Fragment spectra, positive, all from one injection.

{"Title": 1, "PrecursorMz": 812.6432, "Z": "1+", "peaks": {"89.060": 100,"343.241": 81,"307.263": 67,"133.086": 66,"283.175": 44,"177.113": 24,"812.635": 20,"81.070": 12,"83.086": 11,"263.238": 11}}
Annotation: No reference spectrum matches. No confident formula. Small ions: 89.060 C4H9O2+, 83.086 C6H11+, 81.070 C6H9+. Often a marker: 89.060 (polyethylene glycol unit); isomers are possible. Observed at 445 s.

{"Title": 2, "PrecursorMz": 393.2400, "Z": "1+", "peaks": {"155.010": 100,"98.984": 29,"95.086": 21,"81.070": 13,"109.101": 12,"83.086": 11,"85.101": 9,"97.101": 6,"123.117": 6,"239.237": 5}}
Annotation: Ion formula probably C19H38O6P+. Likely class: Glycerophospholipids. Confidence 0.86. Observed at 319 s.
Peak assignments: m/z 81.070 C6H9+; m/z 83.086 C6H11+; m/z 85.101 C6H13+; m/z 95.086 C7H11+; m/z 97.101 C7H13+; m/z 98.984 H4O4P+; m/z 109.101 C8H13+; m/z 123.117 C9H15+; m/z 155.010 C3H8O5P+; m/z 239.237 C16H31O+
Ranked candidates for C19H37O6P [M+H]+: CPA(16:0/0:0), CCCCCCCCCCCCCCCC(=O)OCC1COP(=O)(O)O1 0.44; not listed 0.56

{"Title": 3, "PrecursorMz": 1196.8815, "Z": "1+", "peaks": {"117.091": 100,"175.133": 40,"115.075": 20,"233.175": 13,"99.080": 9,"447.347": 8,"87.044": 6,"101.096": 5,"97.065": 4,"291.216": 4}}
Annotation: Likely formula C60H122O21 ([M+NH4]+, ion C60H126NO21+). Confidence 0.80. Observed at 343 s.
Peak assignments: m/z 87.044 C4H7O2+; m/z 99.080 C6H11O+; m/z 101.096 C6H13O+; m/z 115.075 C6H11O2+; m/z 117.091 C6H13O2+; m/z 175.133 C9H19O3+; m/z 233.175 C12H25O4+; m/z 447.347 C28H47O4+
Ranked candidates for C60H122O21 [M+NH4]+: CC(O)COC(C)COC(C)COC(C)COC(C)COC(C)COC(C)COC(C)COC(C)COC(C)COC(C)COC(C)COC(C)COC(C)COC(C)COC(C)COC(C)COC(C)COC(C)COC(C)CO 0.48; not listed 0.52

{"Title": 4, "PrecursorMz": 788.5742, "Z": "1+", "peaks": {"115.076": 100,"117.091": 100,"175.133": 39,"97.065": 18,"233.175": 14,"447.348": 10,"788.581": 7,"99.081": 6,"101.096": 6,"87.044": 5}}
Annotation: Ion formula probably C39H82NO14+. Confidence 0.65. Observed at 310 s.
Peak assignments: m/z 87.044 C4H7O2+; m/z 97.065 C6H9O+; m/z 99.081 C6H11O+; m/z 101.096 C6H13O+; m/z 115.076 C6H11O2+; m/z 117.091 C6H13O2+; m/z 175.133 C9H19O3+; m/z 233.175 C12H25O4+; m/z 788.581 precursor
Ranked candidates for C39H78O14 [M+NH4]+: CC(O)COC(C)COC(C)COC(C)COC(C)COC(C)COC(C)COC(C)COC(C)COC(C)COC(C)COC(C)COCC1CO1 (in silico) 0.16; not listed 0.84

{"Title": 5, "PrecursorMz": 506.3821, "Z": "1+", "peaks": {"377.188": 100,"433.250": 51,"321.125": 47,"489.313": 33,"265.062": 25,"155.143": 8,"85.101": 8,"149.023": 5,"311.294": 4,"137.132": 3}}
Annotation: Ion formula probably C30H52NO5+. A better scan would help confirm this. Some main peaks are unassigned, so the spectrum may be mixed. Observed at 361 s.

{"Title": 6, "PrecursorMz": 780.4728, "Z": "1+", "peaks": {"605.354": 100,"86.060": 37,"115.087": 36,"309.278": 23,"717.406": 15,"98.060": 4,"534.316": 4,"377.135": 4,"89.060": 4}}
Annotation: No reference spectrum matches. No confident formula. Small ions: 115.087 C5H11N2O+, 86.060 C4H8NO+. Observed at 346 s.

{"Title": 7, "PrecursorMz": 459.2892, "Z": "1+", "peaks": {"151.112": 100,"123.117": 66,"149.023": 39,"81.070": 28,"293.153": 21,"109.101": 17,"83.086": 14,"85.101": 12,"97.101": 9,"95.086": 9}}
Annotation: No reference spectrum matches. Ranked ion formulas (unconfirmed): C31H39O3+ 0.59; C23H43N2O5S+ 0.15. Assuming C31H39O3+: assigned ions: 293.153 C20H21O2+, 151.112 C10H15O+, 149.023 C8H5O3+, 123.117 C9H15+, 109.101 C8H13+, 97.101 C7H13+, 95.086 C7H11+, 85.101 C6H13+, 83.086 C6H11+, 81.070 C6H9+. Observed at 354 s.

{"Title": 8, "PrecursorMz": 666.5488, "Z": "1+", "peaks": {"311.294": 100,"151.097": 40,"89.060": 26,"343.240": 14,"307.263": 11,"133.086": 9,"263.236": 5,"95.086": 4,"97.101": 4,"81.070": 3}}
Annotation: [M+NH4]+ of C36H72O9; a weak lead is CCCCCCCCCCCCCCCCCC(=O)OCCOCCOCCOCCOCCOCCOCCOCCCC or something close to it. Confidence 0.50. Observed at 443 s.
Peak assignments: m/z 95.086 C7H11+; m/z 151.097 C6H15O4+; m/z 263.236 C18H31O+; m/z 307.263 C20H35O2+; m/z 311.294 C20H39O2+
Ranked candidates for C36H72O9 [M+NH4]+: CCCCCCCCCCCCCCCCCC(=O)OCCOCCOCCOCCOCCOCCOCCOCCCC 0.36; not listed 0.64

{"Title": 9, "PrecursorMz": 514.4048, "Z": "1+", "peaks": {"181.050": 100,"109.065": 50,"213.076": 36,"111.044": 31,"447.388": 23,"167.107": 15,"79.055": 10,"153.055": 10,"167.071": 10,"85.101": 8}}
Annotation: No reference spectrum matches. No confident formula. Small ions: 85.101 C6H13+, 79.055 C6H7+. Observed at 398 s.

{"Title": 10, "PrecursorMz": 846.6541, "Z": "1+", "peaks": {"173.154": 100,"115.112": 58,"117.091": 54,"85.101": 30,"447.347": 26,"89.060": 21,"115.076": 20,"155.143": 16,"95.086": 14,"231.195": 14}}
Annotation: Likely formula C43H88O14 ([M+NH4]+, ion C43H92NO14+). Confidence 0.80. Observed at 348 s.
Peak assignments: m/z 85.101 C6H13+; m/z 89.060 C4H9O2+; m/z 95.086 C7H11+; m/z 115.076 C6H11O2+; m/z 115.112 C7H15O+; m/z 117.091 C6H13O2+; m/z 155.143 C10H19O+; m/z 173.154 C10H21O2+; m/z 231.195 C13H27O3+; m/z 447.347 C28H47O4+
Ranked candidates for C43H88O14 [M+NH4]+: CCCCOCC(C)OCC(C)OCC(C)OCC(C)OCC(C)OCC(C)OCC(C)OCC(C)OCC(C)OCC(C)OCC(C)OCC(C)OCC(C)O (in silico) 0.17; CCCCOC(C)COC(C)COC(C)COC(C)COC(C)COC(C)COC(C)COC(C)COC(C)COC(C)COC(C)COC(C)COC(C)CO 0.09; not listed 0.74

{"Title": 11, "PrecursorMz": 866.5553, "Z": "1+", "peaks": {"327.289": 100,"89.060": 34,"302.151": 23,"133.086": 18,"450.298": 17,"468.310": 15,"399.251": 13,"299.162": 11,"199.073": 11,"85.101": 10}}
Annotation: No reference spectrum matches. No confident formula. Small ions: 89.060 C4H9O2+, 85.101 C6H13+. Often a marker: 89.060 (polyethylene glycol unit); isomers are possible. Observed at 318 s.

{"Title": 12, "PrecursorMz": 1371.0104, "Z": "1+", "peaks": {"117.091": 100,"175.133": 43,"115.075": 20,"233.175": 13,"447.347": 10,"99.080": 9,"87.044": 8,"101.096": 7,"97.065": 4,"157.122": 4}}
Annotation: Likely CC(O)COC(C)COC(C)COC(C)COC(C)COC(C)COC(C)COC(C)COC(C)COC(C)COC(C)COC(C)COC(C)COC(C)COC(C)COC(C)COC(C)COC(C)COC(C)COC(C)COC(C)COC(C)COC(C)CO (C69H140O24, [M+NH4]+). Confidence 0.72. Observed at 360 s.
Peak assignments: m/z 87.044 C4H7O2+; m/z 97.065 C6H9O+; m/z 99.080 C6H11O+; m/z 101.096 C6H13O+; m/z 115.075 C6H11O2+; m/z 117.091 C6H13O2+; m/z 157.122 C9H17O2+; m/z 175.133 C9H19O3+; m/z 233.175 C12H25O4+; m/z 447.347 C28H47O4+
Ranked candidates for C69H140O24 [M+NH4]+: CC(O)COC(C)COC(C)COC(C)COC(C)COC(C)COC(C)COC(C)COC(C)COC(C)COC(C)COC(C)COC(C)COC(C)COC(C)COC(C)COC(C)COC(C)COC(C)COC(C)COC(C)COC(C)COC(C)CO 0.72; not listed 0.28

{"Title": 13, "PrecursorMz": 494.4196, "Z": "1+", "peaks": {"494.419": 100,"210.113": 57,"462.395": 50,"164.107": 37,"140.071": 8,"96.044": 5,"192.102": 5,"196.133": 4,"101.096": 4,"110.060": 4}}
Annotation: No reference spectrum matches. Ranked ion formulas (unconfirmed): C30H56NO4+ 0.84. Assuming C30H56NO4+: fragments: 462.395 C29H52NO3+, 210.113 C11H16NO3+, 196.133 C11H18NO2+, 192.102 C11H14NO2+, 164.107 C10H14NO+, 140.071 C7H10NO2+, 110.060 C6H8NO+, 101.096 C6H13O+, 96.044 C5H6NO+. Losses from the precursor: CH4O to 462.395. Observed at 428 s.

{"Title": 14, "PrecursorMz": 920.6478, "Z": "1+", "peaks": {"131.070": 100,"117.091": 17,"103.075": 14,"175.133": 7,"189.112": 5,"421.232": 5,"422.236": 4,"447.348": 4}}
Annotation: Ion formula probably C45H94NO17+. Confidence 0.66. Observed at 317 s.
Peak assignments: m/z 103.075 C5H11O2+; m/z 117.091 C6H13O2+; m/z 131.070 C6H11O3+; m/z 175.133 C9H19O3+; m/z 189.112 C9H17O4+; m/z 422.236 C19H36NO9+
Ranked candidates for C45H90O17 [M+NH4]+: CC(O)COC(C)COC(C)COC(C)COC(C)COC(C)COC(C)COC(C)COC(C)COC(C)COC(C)COC(C)COC(C)COC(C)COC(C)C(=O)O (in silico) 0.12; CC(O)COC(C)COC(C)COC(C)COC(C)COC(C)COC(C)COC(C)COC(C)COC(C)COC(C)COC(C)COC(C)COC(C)COCCC(=O)O 0.05; not listed 0.83

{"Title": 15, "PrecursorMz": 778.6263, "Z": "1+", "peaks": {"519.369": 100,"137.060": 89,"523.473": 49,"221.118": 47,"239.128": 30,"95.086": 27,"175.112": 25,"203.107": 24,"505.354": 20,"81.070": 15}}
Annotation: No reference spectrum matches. No confident formula. Small ions: 95.086 C7H11+, 81.070 C6H9+. Observed at 419 s.

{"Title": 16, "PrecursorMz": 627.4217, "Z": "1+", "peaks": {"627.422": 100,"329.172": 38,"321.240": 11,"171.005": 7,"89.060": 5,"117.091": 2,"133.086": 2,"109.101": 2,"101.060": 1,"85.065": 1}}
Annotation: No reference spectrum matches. Ranked ion formulas (unconfirmed): C36H60NaO7+ 0.22. Small ions: 89.060 C4H9O2+. Observed at 365 s.

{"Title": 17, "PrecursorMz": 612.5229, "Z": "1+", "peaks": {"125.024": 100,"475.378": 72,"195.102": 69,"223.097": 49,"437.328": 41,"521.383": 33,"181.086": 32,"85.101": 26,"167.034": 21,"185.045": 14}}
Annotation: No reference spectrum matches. No confident formula. Small ions: 85.101 C6H13+. Observed at 432 s.

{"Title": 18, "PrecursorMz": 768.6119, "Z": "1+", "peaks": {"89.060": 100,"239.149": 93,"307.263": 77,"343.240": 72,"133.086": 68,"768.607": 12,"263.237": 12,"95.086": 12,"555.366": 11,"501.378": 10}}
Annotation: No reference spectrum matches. No confident formula. Small ions: 95.086 C7H11+, 89.060 C4H9O2+. Often a marker: 89.060 (polyethylene glycol unit); isomers are possible. Observed at 451 s.

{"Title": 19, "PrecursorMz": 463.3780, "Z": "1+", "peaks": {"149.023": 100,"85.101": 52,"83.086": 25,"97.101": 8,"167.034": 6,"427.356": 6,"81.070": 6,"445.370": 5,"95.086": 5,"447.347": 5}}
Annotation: Ion formula probably C29H51O4+. This ion alone may not settle the call. Confidence 0.87. Observed at 355 s.
Peak assignments: m/z 81.070 C6H9+; m/z 83.086 C6H11+; m/z 85.101 C6H13+; m/z 95.086 C7H11+; m/z 97.101 C7H13+; m/z 149.023 C8H5O3+; m/z 167.034 C8H7O4+; m/z 427.356 C29H47O2+; m/z 445.370 C29H49O3+; m/z 447.347 C28H47O4+

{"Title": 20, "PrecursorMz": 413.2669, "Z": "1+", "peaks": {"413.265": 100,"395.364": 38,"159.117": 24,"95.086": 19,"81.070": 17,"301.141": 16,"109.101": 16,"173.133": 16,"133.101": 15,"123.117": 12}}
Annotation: Likely formula C24H38O4 ([M+Na]+, ion C24H38NaO4+). Confidence 0.90. Observed at 361 s.
Peak assignments: m/z 81.070 C6H9+; m/z 95.086 C7H11+; m/z 109.101 C8H13+; m/z 123.117 C9H15+; m/z 133.101 C10H13+; m/z 159.117 C12H15+; m/z 173.133 C13H17+; m/z 301.141 C16H22NaO4+; m/z 413.265 precursor

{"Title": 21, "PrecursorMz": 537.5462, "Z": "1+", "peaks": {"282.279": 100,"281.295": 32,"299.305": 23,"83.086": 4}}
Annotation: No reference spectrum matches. Ranked ion formulas (unconfirmed): C33H69N4O+ 0.47. Observed at 422 s.

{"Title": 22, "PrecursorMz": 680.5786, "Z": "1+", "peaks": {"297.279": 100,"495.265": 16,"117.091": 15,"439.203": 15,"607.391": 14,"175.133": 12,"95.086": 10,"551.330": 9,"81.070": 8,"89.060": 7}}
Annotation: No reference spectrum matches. Ranked ion formulas (unconfirmed): C41H78NO6+ 0.11. Small ions: 117.091 C6H13O2+, 95.086 C7H11+, 89.060 C4H9O2+, 81.070 C6H9+. Observed at 403 s.

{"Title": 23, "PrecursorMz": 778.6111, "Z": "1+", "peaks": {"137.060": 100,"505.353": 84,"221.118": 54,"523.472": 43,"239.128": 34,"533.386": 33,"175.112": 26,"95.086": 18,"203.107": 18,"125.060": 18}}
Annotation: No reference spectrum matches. No confident formula. Small ions: 125.060 C7H9O2+, 95.086 C7H11+. Observed at 440 s.

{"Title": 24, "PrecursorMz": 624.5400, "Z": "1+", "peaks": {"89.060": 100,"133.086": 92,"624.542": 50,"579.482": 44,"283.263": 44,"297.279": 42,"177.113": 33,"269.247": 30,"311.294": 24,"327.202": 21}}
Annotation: Ion formula probably C34H74NO8+. Confidence 0.61. Observed at 376 s.
Peak assignments: m/z 269.247 C17H33O2+; m/z 283.263 C18H35O2+; m/z 297.279 C19H37O2+; m/z 311.294 C20H39O2+; m/z 327.202 C14H31O8+; m/z 579.482 C32H67O8+; m/z 624.542 precursor
Ranked candidates for C34H70O8 [M+NH4]+: CCCCCCCCCCCCCCCCCCCCOCCOCCOCCOCCOCCOCCOCCO (in silico) 0.13; not listed 0.87

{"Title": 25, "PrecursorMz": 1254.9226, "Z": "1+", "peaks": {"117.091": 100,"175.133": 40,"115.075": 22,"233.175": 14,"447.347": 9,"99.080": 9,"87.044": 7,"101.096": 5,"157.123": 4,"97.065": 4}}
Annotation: Likely CC(O)COC(C)COC(C)COC(C)COC(C)COC(C)COC(C)COC(C)COC(C)COC(C)COC(C)COC(C)COC(C)COC(C)COC(C)COC(C)COC(C)COC(C)COC(C)COC(C)COC(C)CO (C63H128O22, [M+NH4]+). Confidence 0.77. Observed at 348 s.
Peak assignments: m/z 87.044 C4H7O2+; m/z 99.080 C6H11O+; m/z 101.096 C6H13O+; m/z 115.075 C6H11O2+; m/z 117.091 C6H13O2+; m/z 175.133 C9H19O3+; m/z 233.175 C12H25O4+; m/z 447.347 C28H47O4+
Ranked candidates for C63H128O22 [M+NH4]+: CC(O)COC(C)COC(C)COC(C)COC(C)COC(C)COC(C)COC(C)COC(C)COC(C)COC(C)COC(C)COC(C)COC(C)COC(C)COC(C)COC(C)COC(C)COC(C)COC(C)COC(C)CO 0.77; not listed 0.23

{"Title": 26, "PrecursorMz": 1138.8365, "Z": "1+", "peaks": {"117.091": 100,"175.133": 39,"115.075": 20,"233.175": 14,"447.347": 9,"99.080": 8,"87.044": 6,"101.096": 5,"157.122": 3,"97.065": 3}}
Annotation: Tentatively CC(O)COC(C)COC(C)COC(C)COC(C)COC(C)COC(C)COC(C)COC(C)COC(C)COC(C)COC(C)COC(C)COC(C)COC(C)COC(C)COC(C)COC(C)COC(C)CO (C57H116O20, [M+NH4]+). Confidence 0.62. Observed at 339 s.
Peak assignments: m/z 87.044 C4H7O2+; m/z 99.080 C6H11O+; m/z 101.096 C6H13O+; m/z 115.075 C6H11O2+; m/z 117.091 C6H13O2+; m/z 175.133 C9H19O3+; m/z 233.175 C12H25O4+; m/z 447.347 C28H47O4+
Ranked candidates for C57H116O20 [M+NH4]+: CC(O)COC(C)COC(C)COC(C)COC(C)COC(C)COC(C)COC(C)COC(C)COC(C)COC(C)COC(C)COC(C)COC(C)COC(C)COC(C)COC(C)COC(C)COC(C)CO 0.62; not listed 0.38

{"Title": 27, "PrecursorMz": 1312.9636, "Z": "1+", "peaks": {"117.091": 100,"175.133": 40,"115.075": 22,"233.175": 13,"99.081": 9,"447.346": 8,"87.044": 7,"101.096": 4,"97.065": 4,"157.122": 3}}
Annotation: Tentatively CC(O)COC(C)COC(C)COC(C)COC(C)COC(C)COC(C)COC(C)COC(C)COC(C)COC(C)COC(C)COC(C)COC(C)COC(C)COC(C)COC(C)COC(C)COC(C)COC(C)COC(C)COC(C)CO (C66H134O23, [M+NH4]+). Confidence 0.64. Observed at 354 s.
Peak assignments: m/z 87.044 C4H7O2+; m/z 97.065 C6H9O+; m/z 99.081 C6H11O+; m/z 101.096 C6H13O+; m/z 115.075 C6H11O2+; m/z 117.091 C6H13O2+; m/z 175.133 C9H19O3+; m/z 233.175 C12H25O4+; m/z 447.346 C28H47O4+
Ranked candidates for C66H134O23 [M+NH4]+: CC(O)COC(C)COC(C)COC(C)COC(C)COC(C)COC(C)COC(C)COC(C)COC(C)COC(C)COC(C)COC(C)COC(C)COC(C)COC(C)COC(C)COC(C)COC(C)COC(C)COC(C)COC(C)CO 0.64; not listed 0.36

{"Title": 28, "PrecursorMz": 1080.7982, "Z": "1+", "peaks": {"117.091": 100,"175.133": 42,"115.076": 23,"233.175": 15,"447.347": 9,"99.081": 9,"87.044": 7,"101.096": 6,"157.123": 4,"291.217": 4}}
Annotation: Tentatively CC(O)COC(C)COC(C)COC(C)COC(C)COC(C)COC(C)COC(C)COC(C)COC(C)COC(C)COC(C)COC(C)COC(C)COC(C)COC(C)COC(C)COC(C)CO (C54H110O19, [M+NH4]+). Likely class: Organooxygen compounds. Confidence 0.64. Observed at 335 s.
Peak assignments: m/z 87.044 C4H7O2+; m/z 99.081 C6H11O+; m/z 101.096 C6H13O+; m/z 115.076 C6H11O2+; m/z 117.091 C6H13O2+; m/z 157.123 C9H17O2+; m/z 175.133 C9H19O3+; m/z 233.175 C12H25O4+; m/z 447.347 C28H47O4+
Ranked candidates for C54H110O19 [M+NH4]+: CC(O)COC(C)COC(C)COC(C)COC(C)COC(C)COC(C)COC(C)COC(C)COC(C)COC(C)COC(C)COC(C)COC(C)COC(C)COC(C)COC(C)COC(C)CO 0.64; not listed 0.36

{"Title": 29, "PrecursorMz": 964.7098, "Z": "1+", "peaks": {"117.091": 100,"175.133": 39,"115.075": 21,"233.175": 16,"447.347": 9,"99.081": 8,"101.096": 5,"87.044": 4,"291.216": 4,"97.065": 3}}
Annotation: Likely CC(O)COC(C)COC(C)COC(C)COC(C)COC(C)COC(C)COC(C)COC(C)COC(C)COC(C)COC(C)COC(C)COC(C)COC(C)COC(C)CO (C48H98O17, [M+NH4]+). Confidence 0.75. Observed at 324 s.
Peak assignments: m/z 87.044 C4H7O2+; m/z 99.081 C6H11O+; m/z 101.096 C6H13O+; m/z 115.075 C6H11O2+; m/z 117.091 C6H13O2+; m/z 175.133 C9H19O3+; m/z 233.175 C12H25O4+; m/z 447.347 C28H47O4+
Ranked candidates for C48H98O17 [M+NH4]+: CC(O)COC(C)COC(C)COC(C)COC(C)COC(C)COC(C)COC(C)COC(C)COC(C)COC(C)COC(C)COC(C)COC(C)COC(C)COC(C)CO 0.75; not listed 0.25

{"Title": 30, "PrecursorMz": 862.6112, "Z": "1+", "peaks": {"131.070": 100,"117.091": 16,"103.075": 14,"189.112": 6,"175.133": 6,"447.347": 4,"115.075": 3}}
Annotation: Ion formula probably C42H88NO16+. Confidence 0.57. Observed at 311 s.
Peak assignments: m/z 103.075 C5H11O2+; m/z 117.091 C6H13O2+; m/z 131.070 C6H11O3+; m/z 175.133 C9H19O3+; m/z 189.112 C9H17O4+
Ranked candidates for C42H84O16 [M+NH4]+: CC(O)COC(C)COC(C)COC(C)COC(C)COC(C)COC(C)COC(C)COC(C)COC(C)COC(C)COC(C)COC(C)COC(C)C(=O)O (in silico) 0.08; CC(O)COC(C)COC(C)COC(C)COC(C)COC(C)COC(C)COC(C)COC(C)COC(C)COC(C)COC(C)COC(C)COCCC(=O)O 0.05; not listed 0.87

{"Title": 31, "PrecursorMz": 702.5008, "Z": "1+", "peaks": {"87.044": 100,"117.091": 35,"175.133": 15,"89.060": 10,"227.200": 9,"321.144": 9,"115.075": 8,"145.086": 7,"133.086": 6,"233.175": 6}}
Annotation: Ion formula probably C34H72NO13+. The call may need more than this one scan. Confidence 0.56. Observed at 309 s.
Peak assignments: m/z 87.044 C4H7O2+; m/z 89.060 C4H9O2+; m/z 115.075 C6H11O2+; m/z 117.091 C6H13O2+; m/z 133.086 C6H13O3+; m/z 145.086 C7H13O3+; m/z 175.133 C9H19O3+; m/z 227.200 C14H27O2+; m/z 233.175 C12H25O4+

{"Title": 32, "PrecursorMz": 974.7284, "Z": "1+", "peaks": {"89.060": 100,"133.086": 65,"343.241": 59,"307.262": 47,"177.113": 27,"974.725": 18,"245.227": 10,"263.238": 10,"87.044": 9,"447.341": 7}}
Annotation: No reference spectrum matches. No confident formula. Small ions: 89.060 C4H9O2+, 87.044 C4H7O2+. Often a marker: 89.060 (polyethylene glycol unit); isomers are possible. Observed at 415 s.

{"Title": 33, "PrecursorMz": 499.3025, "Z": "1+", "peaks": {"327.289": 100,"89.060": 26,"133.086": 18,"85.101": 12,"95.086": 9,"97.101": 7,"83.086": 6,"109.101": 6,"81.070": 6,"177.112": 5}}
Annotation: Ion formula probably C23H48O9P+. This ion alone may not settle the call. Confidence 0.68. Observed at 314 s.
Peak assignments: m/z 81.070 C6H9+; m/z 83.086 C6H11+; m/z 85.101 C6H13+; m/z 89.060 C4H9O2+; m/z 95.086 C7H11+; m/z 97.101 C7H13+; m/z 109.101 C8H13+; m/z 133.086 C6H13O3+; m/z 177.112 C8H17O4+; m/z 327.289 C20H39O3+

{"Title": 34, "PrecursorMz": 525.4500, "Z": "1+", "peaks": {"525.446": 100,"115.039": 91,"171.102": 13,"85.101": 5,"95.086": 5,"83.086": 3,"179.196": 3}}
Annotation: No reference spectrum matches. Ranked ion formulas (unconfirmed): C32H61O5+ 0.52. The first would be C32H60O5 as [M+H]+. Assuming C32H61O5+: fragment formulas: 171.102 C9H15O3+, 115.039 C5H7O3+, 95.086 C7H11+, 85.101 C6H13+. Observed at 442 s.

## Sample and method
Organism: Amycolatopsis
Mass spectrometer: Q-Exactive
Study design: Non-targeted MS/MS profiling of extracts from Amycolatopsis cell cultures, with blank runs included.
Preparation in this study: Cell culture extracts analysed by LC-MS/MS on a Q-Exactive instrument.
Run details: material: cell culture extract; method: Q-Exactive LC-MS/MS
Dataset: Amycolatopsis Extracts
Repository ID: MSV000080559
